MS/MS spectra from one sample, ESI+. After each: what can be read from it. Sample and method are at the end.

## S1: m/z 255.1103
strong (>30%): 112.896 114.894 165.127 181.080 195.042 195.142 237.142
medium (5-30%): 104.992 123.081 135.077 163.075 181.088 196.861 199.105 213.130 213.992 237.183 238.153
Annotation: Low-mass fragments fit 123.081 C8H11O+. Eluted at 0.5 min.

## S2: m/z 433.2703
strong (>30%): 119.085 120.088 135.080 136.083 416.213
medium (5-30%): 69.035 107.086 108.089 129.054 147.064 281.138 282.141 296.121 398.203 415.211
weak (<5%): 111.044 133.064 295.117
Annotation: Low-mass fragments fit 119.085 C9H11+, 107.086 C8H11+. Eluted at 0.6 min.

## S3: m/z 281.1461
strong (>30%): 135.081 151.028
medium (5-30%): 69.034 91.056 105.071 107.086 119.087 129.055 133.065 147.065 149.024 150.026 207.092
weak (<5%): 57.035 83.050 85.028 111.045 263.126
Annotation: Low-mass fragments fit 129.055 C6H9O3+, 107.086 C8H11+, 69.034 C4H5O+. Eluted at 0.7 min.

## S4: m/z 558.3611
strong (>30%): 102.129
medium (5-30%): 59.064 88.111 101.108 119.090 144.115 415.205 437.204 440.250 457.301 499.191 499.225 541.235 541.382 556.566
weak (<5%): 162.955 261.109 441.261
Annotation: Low-mass fragments fit 102.129 C6H16N+, 101.108 C5H13N2+, 88.111 C5H14N+. Eluted at 1.1 min.

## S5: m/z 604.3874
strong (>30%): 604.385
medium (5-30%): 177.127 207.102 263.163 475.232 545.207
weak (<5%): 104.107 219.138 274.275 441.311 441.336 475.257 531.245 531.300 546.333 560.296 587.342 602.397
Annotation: Likely Cc1cc(CCC(=O)OCCOCCOCCOC(=O)CCc2cc(C)c(O)c(C(C)(C)C)c2)cc(C(C)(C)C)c1O (C34H50O8, [M+NH4]+). Eluted at 1.1 min.
Structure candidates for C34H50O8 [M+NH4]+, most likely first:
- Cc1cc(CCC(=O)OCCOCCOCCOC(=O)CCc2cc(C)c(O)c(C(C)(C)C)c2)cc(C(C)(C)C)c1O (0.76)
- Cc1cc(O)c(C(C)(C)C)cc1CCC(=O)OCCOCCOCCOC(=O)CCc1cc(C(C)(C)C)c(O)cc1C (0.05)
- not listed (0.19)
Fragment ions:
- 177.127: C12H17O+
- 207.102: C12H15O3+
- 219.138: C14H19O2+
- 263.163: C16H23O3+
- 274.275: C16H36NO2+
- 441.311: C32H41O+ (loss of C2H13NO7)
- 441.336: C29H45O3+ (loss of C5H9NO5)
- 475.232: C26H35O8+ (loss of C8H19N)
- 604.385: C34H54NO8+ (precursor)

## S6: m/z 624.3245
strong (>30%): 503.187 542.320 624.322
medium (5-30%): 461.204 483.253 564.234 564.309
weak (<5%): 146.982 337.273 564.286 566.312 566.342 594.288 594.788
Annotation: A weak lead: PC 22:4;O, C30H52NO9P, [M+Na]+. Eluted at 1.2 min.
Fragment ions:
- 461.204: C23H35NaO6P+ (loss of C7H17NO3)
- 624.322: C30H52NNaO9P+ (precursor)

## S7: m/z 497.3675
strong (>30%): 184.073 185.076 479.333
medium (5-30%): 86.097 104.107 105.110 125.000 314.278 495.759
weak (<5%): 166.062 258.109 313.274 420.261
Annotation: Low-mass fragments fit 104.107 C5H14NO+, 86.097 C5H12N+. Commonly read as 104.107 (choline), though other structures fit. Eluted at 1.7 min.

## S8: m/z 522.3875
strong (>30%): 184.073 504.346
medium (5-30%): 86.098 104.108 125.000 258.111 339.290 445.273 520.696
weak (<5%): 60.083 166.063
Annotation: Ion formula C27H57NO6P+; adduct and structure open. Class: Glycerophospholipids. Eluted at 1.8 min.
Fragment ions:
- 104.108: C5H14NO+
- 125.000: C2H6O4P+
- 166.063: C5H13NO3P+
- 184.073: C5H15NO4P+
- 339.290: C21H39O3+ (loss of C6H18NO3P)

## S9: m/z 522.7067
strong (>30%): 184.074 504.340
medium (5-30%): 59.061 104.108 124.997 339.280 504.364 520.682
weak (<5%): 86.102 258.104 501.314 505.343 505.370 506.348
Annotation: Low-mass fragments fit 104.108 C5H14NO+, 59.061 C2H7N2+. Commonly read as 104.108 (choline), though other structures fit. Eluted at 2.3 min.

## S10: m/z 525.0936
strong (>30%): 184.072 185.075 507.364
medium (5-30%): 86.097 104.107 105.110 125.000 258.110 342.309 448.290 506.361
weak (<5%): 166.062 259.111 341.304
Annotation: Low-mass fragments fit 104.107 C5H14NO+, 86.097 C5H12N+. Commonly read as 104.107 (choline), though other structures fit. Eluted at 2.4 min.

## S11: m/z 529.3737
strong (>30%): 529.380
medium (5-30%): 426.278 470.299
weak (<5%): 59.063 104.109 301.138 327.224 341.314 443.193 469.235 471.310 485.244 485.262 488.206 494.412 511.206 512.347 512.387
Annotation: Losses from the precursor: C3H9N to 470.299. Candidate ion formulas, none certain: C28H50N4NaO4+, score 0.09. Eluted at 2.5 min.

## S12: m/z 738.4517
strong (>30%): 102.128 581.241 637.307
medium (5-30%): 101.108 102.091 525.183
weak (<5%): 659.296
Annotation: Low-mass fragments fit 102.128 C6H16N+, 101.108 C5H13N2+. Eluted at 2.6 min.

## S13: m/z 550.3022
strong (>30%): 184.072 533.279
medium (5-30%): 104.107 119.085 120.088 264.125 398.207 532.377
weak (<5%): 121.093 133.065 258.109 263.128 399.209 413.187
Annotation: Low-mass fragments fit 119.085 C9H11+, 104.107 C5H14NO+. Candidate ion formulas, none certain: C29H45ClN3O5+, score 0.11. Eluted at 2.7 min.

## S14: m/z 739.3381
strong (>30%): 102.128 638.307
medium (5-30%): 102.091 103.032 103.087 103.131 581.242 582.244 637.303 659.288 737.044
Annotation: Low-mass fragments fit 103.087 C4H11N2O+, 102.128 C6H16N+. Eluted at 2.7 min.

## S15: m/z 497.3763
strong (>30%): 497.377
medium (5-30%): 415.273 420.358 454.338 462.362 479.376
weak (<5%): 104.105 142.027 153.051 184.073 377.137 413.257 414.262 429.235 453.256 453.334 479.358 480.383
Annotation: Ion formula probably C25H55NO6P+. The selected precursor is its M+1 isotope peak. Eluted at 3.9 min.

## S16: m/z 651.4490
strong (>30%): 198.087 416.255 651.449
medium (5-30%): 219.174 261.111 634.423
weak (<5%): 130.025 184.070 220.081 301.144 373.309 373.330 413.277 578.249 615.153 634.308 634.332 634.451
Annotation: Losses from the precursor: NH3 to 634.423. Candidate ion formulas, none certain: C38H59N4O5+, score 0.35. Eluted at 4.5 min.

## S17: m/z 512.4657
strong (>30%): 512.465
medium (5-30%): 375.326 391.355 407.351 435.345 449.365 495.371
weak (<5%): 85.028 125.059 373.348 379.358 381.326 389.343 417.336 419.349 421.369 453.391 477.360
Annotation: Losses from the precursor: C3H9N to 453.391. Low-mass fragments fit 85.028 C4H5O2+. Eluted at 5.0 min.

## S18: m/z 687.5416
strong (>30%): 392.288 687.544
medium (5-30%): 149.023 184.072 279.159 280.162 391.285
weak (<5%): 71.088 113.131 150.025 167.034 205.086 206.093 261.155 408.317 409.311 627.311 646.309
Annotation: Ion formula probably C38H76N2O6P+. Eluted at 5.0 min.

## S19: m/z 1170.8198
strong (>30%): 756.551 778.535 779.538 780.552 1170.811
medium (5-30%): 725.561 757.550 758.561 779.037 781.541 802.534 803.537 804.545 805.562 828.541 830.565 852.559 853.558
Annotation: Ion formula probably C61H108N11O11+. Another ion of the same compound would help confirm this. Eluted at 5.8 min.

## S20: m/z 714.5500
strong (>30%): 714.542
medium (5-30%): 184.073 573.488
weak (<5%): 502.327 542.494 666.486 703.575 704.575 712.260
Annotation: Candidate ion formulas, none certain: C38H77NNaO9+, score 0.14. Eluted at 5.9 min.

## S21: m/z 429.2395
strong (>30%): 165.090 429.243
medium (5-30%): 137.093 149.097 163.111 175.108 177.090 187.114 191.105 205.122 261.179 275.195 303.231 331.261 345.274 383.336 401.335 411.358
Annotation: Ion formula probably C24H38KO4+. Another ion of the same compound would help confirm this. Eluted at 7.9 min.
Fragment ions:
- 163.111: C11H15O+
- 165.090: C10H13O2+
- 177.090: C11H13O2+
- 191.105: C12H15O2+
- 205.122: C13H17O2+
- 303.231: C20H31O2+ (loss of C4H7KO2)
- 331.261: C22H35O2+ (loss of C2H3KO2)
- 429.243: C24H38KO4+ (precursor)

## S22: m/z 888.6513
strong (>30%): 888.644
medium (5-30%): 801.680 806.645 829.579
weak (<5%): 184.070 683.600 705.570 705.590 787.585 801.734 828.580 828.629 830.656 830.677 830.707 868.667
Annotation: Losses from the precursor: C3H9N to 829.579, C2H4O2 to 828.629. Eluted at 8.0 min.

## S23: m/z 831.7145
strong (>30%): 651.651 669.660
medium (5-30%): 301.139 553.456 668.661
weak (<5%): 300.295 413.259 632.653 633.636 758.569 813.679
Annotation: A weak lead: HexCer 42:0;O3, C48H95NO9, [M+H]+. The selected precursor is its M+1 isotope peak. Eluted at 8.3 min.

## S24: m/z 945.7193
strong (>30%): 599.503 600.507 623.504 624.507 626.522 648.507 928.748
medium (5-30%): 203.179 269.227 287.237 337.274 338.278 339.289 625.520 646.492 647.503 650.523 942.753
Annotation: Ion formula probably C60H97O8+. Eluted at 10.0 min.
Fragment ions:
- 203.179: C15H23+
- 269.227: C20H29+
- 287.237: C20H31O+
- 337.274: C21H37O3+
- 339.289: C21H39O3+
- 599.503: C39H67O4+
- 600.507: C39H68O4+•
- 623.504: C41H67O4+
- 624.507: C41H68O4+•
- 625.520: C41H69O4+
- 626.522: C41H70O4+•
- 646.492: C43H66O4+•
- 647.503: C43H67O4+
- 648.507: C43H68O4+•
- 650.523: C43H70O4+•

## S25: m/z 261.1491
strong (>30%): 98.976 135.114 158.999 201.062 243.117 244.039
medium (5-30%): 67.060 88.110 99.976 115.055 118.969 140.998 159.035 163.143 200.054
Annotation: Low-mass fragments fit 115.055 C9H7+. Eluted at 10.9 min.

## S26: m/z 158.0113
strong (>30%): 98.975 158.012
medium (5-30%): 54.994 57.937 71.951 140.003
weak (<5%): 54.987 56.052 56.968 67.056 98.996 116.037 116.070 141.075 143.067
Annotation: Likely inorganic or metal-containing ion. Eluted at 11.0 min.

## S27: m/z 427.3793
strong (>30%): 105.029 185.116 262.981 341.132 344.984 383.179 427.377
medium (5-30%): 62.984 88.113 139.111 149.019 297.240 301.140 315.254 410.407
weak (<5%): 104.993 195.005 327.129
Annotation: Ion formula C26H51O4+; adduct and structure open. Much of the strong signal is not assigned to this ion. Eluted at 12.5 min.

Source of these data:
Organism or sample type: Mus musculus
Time: 16 weeks of age
Material: plasma
Treatment: high-fat diet plus streptozotocin
Strain: C57BL/6
Project: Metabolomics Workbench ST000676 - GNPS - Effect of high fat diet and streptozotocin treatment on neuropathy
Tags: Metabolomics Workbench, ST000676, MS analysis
